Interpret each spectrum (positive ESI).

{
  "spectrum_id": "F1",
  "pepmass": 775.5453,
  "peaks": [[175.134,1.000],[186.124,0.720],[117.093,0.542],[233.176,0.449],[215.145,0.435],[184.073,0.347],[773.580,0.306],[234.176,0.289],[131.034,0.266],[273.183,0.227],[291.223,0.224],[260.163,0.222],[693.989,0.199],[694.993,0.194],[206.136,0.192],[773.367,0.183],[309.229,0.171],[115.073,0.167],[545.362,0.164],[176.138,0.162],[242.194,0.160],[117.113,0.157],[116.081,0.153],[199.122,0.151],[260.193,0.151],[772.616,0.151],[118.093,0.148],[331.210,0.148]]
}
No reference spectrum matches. Formula: undetermined. By mass alone: 117.113 C4H13N4+, 116.081 C4H10N3O+. Retention 9.9 min.

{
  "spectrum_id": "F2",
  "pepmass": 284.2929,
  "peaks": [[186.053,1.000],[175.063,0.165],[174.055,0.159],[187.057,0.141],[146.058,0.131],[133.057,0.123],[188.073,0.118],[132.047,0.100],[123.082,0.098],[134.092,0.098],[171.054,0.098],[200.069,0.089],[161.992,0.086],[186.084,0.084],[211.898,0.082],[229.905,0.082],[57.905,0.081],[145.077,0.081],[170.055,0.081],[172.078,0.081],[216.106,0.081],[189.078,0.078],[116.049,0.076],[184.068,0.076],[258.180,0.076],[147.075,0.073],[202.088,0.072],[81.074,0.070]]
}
Best ion formula, uncertain: C18H38NO+. This scan alone may not settle the call. Much of the strong signal is not assigned to this ion. Retention 10.0 min.

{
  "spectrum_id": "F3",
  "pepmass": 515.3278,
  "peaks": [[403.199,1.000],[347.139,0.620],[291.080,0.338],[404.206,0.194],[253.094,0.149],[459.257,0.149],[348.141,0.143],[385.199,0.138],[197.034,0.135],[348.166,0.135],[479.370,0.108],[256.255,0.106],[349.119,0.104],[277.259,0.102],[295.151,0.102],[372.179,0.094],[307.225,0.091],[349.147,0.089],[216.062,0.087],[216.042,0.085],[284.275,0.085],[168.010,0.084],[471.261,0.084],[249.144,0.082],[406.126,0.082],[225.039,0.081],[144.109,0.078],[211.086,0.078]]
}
Best ion formula, uncertain: C31H48O4P+. This scan alone may not settle the call. Retention 9.6 min.

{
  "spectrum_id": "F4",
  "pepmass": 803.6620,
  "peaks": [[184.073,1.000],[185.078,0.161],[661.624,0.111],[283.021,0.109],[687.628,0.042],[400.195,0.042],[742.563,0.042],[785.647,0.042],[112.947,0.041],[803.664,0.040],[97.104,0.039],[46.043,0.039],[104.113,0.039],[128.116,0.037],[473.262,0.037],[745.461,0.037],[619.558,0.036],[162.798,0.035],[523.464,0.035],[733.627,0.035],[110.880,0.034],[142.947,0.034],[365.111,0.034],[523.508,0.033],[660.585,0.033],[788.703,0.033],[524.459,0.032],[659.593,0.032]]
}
Peaks explained: 785.647 C45H90N2O6P+, 184.073 C5H15NO4P+. Probably SM 40:1;O3, C45H91N2O7P, as [M+H]+. Retention 9.0 min.

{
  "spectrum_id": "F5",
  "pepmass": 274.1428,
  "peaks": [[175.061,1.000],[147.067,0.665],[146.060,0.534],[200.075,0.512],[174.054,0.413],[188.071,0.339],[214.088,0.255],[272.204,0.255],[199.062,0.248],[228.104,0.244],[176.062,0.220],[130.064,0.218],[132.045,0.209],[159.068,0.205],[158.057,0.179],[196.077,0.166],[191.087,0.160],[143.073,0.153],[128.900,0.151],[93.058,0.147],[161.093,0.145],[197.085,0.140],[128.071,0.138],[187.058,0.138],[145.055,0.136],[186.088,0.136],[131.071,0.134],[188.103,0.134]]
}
Likely formula C16H19NO3 ([M+H]+, ion C16H20NO3+). Retention 9.6 min.
Possible structures for C16H19NO3 [M+H]+ (probability): Lunacrine, COc1cccc2c(=O)c3c(n(C)c12)OC(C(C)C)C3 0.11; COc1cccc2c(=O)cc(CCC3CCCO3)[nH]c12 (in silico) 0.04; not listed 0.85

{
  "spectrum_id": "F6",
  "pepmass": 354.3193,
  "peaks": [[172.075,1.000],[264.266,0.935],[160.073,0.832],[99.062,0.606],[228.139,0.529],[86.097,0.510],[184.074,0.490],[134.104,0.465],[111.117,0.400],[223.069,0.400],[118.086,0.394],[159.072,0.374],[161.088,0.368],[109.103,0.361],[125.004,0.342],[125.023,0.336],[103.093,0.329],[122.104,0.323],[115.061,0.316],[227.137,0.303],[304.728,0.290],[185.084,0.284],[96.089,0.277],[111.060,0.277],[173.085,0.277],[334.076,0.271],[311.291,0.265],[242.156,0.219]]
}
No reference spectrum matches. Formula: undetermined. By mass alone: 118.086 C5H12NO2+, 111.117 C8H15+, 86.097 C5H12N+. Retention 8.6 min.

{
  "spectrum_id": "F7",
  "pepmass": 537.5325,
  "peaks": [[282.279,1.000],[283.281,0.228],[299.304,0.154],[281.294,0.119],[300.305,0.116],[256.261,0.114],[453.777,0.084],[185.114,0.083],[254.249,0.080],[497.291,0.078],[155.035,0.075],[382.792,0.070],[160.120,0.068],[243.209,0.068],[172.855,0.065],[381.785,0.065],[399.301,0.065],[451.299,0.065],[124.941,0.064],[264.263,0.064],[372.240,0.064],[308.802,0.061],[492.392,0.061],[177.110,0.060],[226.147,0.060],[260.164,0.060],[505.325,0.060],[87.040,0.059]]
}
Likely formula C34H68N2O2 ([M+H]+, ion C34H69N2O2+). This scan alone may not settle the call. Retention 10.2 min.
Possible structures for C34H68N2O2 [M+H]+ (probability): N-[2-(hexadecanoylamino)ethyl]hexadecanamide, CCCCCCCCCCCCCCCC(=O)NCCNC(=O)CCCCCCCCCCCCCCC 0.27; 2-hexyl-N-[2-(2-hexyldecanoylamino)ethyl]decanamide, CCCCCCCCC(CCCCCC)C(=O)NCCNC(=O)C(CCCCCC)CCCCCCCC 0.03; not listed 0.70

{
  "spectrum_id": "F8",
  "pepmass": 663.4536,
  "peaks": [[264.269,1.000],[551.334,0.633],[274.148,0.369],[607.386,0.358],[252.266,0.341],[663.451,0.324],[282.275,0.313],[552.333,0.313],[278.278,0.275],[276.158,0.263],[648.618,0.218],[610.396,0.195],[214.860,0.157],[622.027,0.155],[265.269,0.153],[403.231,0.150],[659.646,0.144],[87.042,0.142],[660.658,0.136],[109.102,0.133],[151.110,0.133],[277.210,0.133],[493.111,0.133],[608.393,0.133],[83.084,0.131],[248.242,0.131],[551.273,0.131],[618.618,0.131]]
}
Ion formula C42H64O4P+; adduct and structure open. This scan alone may not settle the call. Much of the strong signal is not assigned to this ion. Retention 9.8 min.

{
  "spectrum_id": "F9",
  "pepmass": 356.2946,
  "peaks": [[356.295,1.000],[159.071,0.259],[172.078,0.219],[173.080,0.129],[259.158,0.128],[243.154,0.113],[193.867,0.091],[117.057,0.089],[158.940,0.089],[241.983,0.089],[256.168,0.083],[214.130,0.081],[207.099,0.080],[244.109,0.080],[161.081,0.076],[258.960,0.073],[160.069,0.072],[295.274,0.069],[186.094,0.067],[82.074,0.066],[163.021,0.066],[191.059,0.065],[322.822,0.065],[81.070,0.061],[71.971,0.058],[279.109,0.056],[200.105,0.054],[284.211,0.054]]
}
Best ion formula, uncertain: C24H38NO+. This scan alone may not settle the call. Retention 8.7 min.

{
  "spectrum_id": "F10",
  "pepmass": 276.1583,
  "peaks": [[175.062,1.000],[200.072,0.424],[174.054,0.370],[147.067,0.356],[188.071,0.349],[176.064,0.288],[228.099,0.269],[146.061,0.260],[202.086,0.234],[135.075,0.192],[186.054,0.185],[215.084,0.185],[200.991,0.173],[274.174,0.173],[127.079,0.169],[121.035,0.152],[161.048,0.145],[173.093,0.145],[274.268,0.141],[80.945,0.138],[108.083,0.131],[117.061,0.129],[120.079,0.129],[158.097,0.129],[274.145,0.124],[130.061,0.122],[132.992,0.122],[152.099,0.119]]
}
Ion formula C16H22NO3+; adduct and structure open. This scan alone may not settle the call. Much of the strong signal is not assigned to this ion. Retention 9.6 min.

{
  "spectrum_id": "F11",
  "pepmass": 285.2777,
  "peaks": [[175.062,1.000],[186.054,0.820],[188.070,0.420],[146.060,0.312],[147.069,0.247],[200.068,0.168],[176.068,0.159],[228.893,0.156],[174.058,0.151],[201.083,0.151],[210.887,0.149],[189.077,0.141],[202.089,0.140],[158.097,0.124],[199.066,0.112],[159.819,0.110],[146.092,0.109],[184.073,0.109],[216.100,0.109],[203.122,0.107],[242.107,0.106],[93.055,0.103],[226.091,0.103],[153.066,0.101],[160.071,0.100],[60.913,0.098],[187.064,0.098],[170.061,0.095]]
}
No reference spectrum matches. Formula: undetermined. Retention 9.6 min.

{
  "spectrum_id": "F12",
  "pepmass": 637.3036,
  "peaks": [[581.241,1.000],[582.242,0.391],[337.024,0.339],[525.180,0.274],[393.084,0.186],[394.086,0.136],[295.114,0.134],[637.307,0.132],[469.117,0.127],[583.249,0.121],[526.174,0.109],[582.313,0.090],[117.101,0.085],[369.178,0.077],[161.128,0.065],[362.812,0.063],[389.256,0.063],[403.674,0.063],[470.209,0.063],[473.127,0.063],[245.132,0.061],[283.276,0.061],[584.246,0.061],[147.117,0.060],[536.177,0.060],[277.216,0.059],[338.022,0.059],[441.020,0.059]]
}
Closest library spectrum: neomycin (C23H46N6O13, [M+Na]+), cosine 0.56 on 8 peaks; too weak to name it. Formula: undetermined. Mass differences fit C4H8 to 581.241. By mass alone: 147.117 C11H15+, 117.101 C5H13N2O+. Retention 8.7 min.

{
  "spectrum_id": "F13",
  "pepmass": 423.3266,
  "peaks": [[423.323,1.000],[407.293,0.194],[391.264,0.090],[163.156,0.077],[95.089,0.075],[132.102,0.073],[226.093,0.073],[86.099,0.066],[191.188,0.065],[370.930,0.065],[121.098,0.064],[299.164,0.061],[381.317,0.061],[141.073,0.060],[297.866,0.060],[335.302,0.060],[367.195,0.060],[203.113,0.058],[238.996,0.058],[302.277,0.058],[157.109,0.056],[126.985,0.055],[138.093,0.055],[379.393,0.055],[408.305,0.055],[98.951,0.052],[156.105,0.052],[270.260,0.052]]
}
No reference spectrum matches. Formula: undetermined. Mass differences fit C2H2O to 381.317. By mass alone: 163.156 C6H19N4O+. Retention 10.2 min.

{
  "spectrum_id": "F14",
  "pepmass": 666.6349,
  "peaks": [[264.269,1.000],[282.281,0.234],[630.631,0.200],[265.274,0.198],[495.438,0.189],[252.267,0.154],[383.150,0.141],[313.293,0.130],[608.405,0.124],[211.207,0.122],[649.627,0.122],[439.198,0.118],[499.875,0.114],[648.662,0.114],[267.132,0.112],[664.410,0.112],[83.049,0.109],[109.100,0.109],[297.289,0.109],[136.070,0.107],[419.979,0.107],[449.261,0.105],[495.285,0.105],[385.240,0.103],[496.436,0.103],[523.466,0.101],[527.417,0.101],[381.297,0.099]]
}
Peaks explained: 495.438 C31H59O4+, 282.281 C18H36NO+, 264.269 C18H34N+, 252.267 C17H34N+. A weak lead: Cer 42:1;O3, C42H83NO4, [M+H]+. Retention 9.2 min.

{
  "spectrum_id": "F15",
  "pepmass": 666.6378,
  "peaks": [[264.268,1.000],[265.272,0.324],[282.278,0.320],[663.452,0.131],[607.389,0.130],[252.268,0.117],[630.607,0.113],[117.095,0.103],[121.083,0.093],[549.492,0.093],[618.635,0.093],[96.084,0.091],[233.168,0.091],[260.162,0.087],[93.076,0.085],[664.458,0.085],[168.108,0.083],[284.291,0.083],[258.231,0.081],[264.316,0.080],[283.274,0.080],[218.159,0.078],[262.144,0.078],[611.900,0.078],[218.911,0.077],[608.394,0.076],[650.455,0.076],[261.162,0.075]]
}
Probably Cer 42:1;O3, C42H83NO4, as [M+H]+. Retention 10.3 min.

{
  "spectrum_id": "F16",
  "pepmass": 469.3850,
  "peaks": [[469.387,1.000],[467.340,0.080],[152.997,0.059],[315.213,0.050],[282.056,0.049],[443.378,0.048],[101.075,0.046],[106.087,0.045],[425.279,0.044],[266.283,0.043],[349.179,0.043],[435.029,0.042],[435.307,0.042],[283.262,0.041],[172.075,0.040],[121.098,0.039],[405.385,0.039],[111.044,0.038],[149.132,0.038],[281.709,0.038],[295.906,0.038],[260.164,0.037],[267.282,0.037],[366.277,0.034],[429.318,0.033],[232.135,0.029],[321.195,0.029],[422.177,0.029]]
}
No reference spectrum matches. Formula: undetermined. By mass alone: 149.132 C11H17+, 106.087 C4H12NO2+. Retention 10.1 min.

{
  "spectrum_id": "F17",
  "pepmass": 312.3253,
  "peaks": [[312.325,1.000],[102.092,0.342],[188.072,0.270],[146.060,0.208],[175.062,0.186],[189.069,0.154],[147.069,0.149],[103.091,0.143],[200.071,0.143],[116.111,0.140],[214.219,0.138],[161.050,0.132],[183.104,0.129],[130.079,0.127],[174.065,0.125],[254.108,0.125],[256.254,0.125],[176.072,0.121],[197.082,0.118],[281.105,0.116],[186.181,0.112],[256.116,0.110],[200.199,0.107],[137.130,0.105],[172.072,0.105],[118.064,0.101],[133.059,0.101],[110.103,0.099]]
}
Best ion formula, uncertain: C20H42NO+. This scan alone may not settle the call. Much of the strong signal is not assigned to this ion. Retention 9.9 min.

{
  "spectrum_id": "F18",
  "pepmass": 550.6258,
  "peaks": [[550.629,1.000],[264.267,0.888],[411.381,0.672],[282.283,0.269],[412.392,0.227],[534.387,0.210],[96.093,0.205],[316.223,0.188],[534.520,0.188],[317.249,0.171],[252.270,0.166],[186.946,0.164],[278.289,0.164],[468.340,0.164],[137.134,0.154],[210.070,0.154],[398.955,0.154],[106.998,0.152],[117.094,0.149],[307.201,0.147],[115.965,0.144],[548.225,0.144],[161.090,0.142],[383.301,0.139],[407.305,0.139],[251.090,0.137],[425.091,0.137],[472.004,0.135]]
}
Best ion formula, uncertain: C38H80N+. This scan alone may not settle the call. Much of the strong signal is not assigned to this ion. Retention 9.3 min.

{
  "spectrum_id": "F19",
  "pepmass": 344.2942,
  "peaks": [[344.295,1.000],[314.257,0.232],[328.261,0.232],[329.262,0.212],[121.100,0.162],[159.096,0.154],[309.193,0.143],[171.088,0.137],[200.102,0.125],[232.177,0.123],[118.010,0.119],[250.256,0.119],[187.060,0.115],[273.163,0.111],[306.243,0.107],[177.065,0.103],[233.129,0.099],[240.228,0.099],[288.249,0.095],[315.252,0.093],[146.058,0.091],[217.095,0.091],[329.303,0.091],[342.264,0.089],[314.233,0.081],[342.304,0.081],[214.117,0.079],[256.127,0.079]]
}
Best ion formula, uncertain: C23H38NO+. This scan alone may not settle the call. Retention 10.3 min.

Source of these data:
Species named by the depositors: Homo sapiens
Acquired on: maXis
Preparation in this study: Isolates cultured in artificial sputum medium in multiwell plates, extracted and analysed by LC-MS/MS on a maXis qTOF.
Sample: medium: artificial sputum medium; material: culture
Study: CF Strains ASM Media
